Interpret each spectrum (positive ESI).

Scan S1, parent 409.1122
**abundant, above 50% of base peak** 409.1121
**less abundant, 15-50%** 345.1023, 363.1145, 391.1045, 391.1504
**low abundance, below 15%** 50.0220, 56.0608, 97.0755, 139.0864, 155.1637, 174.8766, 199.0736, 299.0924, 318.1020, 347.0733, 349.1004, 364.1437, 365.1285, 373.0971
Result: Low-mass fragments fit 139.0864 C7H11N2O+, 97.0755 C5H9N2+. RT 46 s.

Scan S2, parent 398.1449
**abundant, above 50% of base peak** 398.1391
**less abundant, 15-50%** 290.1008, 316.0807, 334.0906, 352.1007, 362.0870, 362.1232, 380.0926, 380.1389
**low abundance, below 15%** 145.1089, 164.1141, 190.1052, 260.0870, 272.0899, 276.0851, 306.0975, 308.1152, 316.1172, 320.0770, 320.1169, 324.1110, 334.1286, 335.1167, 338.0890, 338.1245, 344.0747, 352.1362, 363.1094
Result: Losses from the precursor: 2 H2O to 362.1232, CH2O2 + H2O to 334.1286. RT 73 s.

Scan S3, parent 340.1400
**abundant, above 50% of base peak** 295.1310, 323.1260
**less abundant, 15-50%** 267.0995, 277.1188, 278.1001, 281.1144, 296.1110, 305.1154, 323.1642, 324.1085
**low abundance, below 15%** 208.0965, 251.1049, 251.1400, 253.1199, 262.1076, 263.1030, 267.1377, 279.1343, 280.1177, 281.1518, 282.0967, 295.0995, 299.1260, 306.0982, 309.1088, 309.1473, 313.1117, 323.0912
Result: Losses from the precursor: C2H4O2 to 280.1177. RT 139 s.

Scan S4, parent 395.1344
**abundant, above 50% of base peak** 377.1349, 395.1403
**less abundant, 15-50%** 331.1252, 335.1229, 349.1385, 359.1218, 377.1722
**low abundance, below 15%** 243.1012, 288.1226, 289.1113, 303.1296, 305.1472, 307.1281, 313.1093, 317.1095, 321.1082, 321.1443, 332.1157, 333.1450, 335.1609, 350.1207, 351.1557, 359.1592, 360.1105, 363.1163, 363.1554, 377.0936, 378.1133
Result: Unknown. RT 165 s.

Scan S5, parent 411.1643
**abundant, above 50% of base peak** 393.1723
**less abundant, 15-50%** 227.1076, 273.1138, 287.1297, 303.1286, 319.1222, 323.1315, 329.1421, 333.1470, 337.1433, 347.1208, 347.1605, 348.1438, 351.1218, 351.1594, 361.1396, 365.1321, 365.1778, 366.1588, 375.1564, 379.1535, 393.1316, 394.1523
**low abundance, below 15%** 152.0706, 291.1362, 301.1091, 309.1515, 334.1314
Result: Ion formula probably C20H27O9+. This ion alone may not settle the call. RT 221 s.

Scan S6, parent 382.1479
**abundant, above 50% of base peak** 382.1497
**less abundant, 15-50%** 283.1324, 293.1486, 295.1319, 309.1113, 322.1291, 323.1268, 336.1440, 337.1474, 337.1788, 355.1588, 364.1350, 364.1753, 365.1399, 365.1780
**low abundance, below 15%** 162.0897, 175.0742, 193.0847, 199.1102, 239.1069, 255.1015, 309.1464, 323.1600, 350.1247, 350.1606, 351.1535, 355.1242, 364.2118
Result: No confident match or formula. RT 235 s.

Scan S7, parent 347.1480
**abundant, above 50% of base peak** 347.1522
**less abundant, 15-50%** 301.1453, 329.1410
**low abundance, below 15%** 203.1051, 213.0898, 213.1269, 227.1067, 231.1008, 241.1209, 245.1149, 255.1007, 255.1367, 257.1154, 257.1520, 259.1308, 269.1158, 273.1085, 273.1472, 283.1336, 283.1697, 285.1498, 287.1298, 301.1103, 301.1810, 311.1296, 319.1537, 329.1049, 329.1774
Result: Losses from the precursor: C2H2O3 to 273.1472. RT 294 s.

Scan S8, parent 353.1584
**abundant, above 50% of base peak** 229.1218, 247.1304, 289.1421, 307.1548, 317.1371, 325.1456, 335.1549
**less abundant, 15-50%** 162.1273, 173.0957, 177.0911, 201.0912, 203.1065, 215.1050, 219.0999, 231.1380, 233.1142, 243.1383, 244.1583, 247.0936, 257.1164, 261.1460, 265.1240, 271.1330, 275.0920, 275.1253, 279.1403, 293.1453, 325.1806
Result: Ion formula probably C18H25O7+. RT 311 s.

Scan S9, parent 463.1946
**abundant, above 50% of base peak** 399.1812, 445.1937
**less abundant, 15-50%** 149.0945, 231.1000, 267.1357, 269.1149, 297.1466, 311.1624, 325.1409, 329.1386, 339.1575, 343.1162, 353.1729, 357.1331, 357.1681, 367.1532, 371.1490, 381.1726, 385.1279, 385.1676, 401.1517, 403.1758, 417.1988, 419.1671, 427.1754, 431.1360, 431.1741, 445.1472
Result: The ion is C24H31O9+. A better scan would help confirm this. RT 314 s.

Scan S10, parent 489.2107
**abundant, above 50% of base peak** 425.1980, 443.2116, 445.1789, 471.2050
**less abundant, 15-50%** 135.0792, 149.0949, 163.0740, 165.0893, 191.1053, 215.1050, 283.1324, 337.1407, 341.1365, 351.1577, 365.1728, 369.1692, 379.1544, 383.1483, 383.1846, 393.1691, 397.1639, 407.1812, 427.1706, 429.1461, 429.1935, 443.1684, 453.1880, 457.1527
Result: Ion C26H33O9+, likely [M+H]+ of C26H32O9; structure open. RT 344 s.

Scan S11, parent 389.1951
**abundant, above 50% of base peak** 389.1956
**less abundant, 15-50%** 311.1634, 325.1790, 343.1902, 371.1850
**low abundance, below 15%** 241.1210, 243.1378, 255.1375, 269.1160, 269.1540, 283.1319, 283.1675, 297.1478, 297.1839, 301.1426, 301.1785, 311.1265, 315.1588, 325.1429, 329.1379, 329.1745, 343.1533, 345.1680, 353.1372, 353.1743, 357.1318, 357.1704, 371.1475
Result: Ion C22H29O6+, likely [M+H]+ of C22H28O6; structure open. (p = 0.78). RT 400 s.
Peaks: 241.1210: C16H17O2+ (C6H12O4 lost); 243.1378: C16H19O2+ (C6H10O4 lost); 255.1375: C17H19O2+ (C5H10O4 lost); 269.1160: C17H17O3+ (C5H12O3 lost); 283.1319: C18H19O3+ (C4H10O3 lost); 283.1675: C19H23O2+ (C3H6O4 lost); 297.1478: C19H21O3+ (C3H8O3 lost); 297.1839: C20H25O2+ (C2H4O4 lost); 301.1426: C18H21O4+ (C4H8O2 lost); 301.1785: C19H25O3+ (C3H4O3 lost); 311.1265: C19H19O4+ (C3H10O2 lost); 311.1634: C20H23O3+ (C2H6O3 lost); 325.1429: C20H21O4+ (C2H8O2 lost); 325.1790: C21H25O3+ (CH2O2 + H2O lost); 343.1533: C20H23O5+ (C2H6O lost); 345.1680: C20H25O5+ (C2H4O lost); 389.1956: C22H29O6+ (precursor)

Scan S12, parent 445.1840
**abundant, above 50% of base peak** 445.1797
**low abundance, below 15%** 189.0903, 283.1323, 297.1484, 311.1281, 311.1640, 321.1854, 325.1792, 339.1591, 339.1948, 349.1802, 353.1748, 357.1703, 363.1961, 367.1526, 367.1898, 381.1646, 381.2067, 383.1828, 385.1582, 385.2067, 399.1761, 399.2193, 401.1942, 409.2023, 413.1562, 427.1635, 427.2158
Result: Losses from the precursor: CH4O to 413.1562, CO2 to 401.1942. RT 407 s.

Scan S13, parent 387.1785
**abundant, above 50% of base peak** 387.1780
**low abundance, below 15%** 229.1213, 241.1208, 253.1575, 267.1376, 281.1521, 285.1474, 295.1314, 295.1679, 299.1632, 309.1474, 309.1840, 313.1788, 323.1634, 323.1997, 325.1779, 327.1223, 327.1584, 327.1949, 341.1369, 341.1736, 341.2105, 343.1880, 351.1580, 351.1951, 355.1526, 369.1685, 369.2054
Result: Ion formula probably C20H28NaO6+. This ion alone may not settle the call. RT 428 s.

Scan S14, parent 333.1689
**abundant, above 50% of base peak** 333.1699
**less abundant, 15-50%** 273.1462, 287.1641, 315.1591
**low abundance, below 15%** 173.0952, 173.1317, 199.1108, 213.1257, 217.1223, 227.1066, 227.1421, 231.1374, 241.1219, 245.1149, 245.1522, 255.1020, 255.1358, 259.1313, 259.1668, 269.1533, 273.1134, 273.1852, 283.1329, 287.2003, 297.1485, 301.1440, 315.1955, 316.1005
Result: Ion formula probably C19H25O5+. This spectrum alone may not be enough to confirm it. RT 448 s.

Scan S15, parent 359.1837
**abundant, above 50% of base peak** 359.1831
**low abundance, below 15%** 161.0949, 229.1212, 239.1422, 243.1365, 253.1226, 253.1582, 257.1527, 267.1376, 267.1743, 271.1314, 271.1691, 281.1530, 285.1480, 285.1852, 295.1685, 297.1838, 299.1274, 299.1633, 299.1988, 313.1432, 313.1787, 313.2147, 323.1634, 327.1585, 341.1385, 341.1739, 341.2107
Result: Ion formula probably C21H27O5+. (p = 0.63). RT 464 s.
Peaks: 161.0949: C11H13O+ (C10H14O4 lost); 229.1212: C15H17O2+ (C6H10O3 lost); 239.1422: C17H19O+ (C4H8O4 lost); 243.1365: C16H19O2+ (C5H8O3 lost); 253.1582: C18H21O+ (C3H6O4 lost); 257.1527: C17H21O2+ (C4H6O3 lost); 267.1376: C18H19O2+ (C3H8O3 lost); 271.1314: C17H19O3+ (C4H8O2 lost); 281.1530: C19H21O2+ (C2H6O3 lost); 285.1480: C18H21O3+ (C3H6O2 lost); 295.1685: C20H23O2+ (CH2O2 + H2O lost); 297.1838: C20H25O2+ (CH2O3 lost); 299.1274: C18H19O4+ (C3H8O lost); 299.1633: C19H23O3+ (C2H4O2 lost); 313.1787: C20H25O3+ (CH2O2 lost); 323.1634: C21H23O3+ (2 H2O lost); 327.1585: C20H23O4+ (CH4O lost); 341.1739: C21H25O4+ (H2O lost); 359.1831: C21H27O5+ (precursor)

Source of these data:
Source given for the study: environmental samples
MS platform: Q Exactive
Material: deep seawater dissolved organic matter
Setting: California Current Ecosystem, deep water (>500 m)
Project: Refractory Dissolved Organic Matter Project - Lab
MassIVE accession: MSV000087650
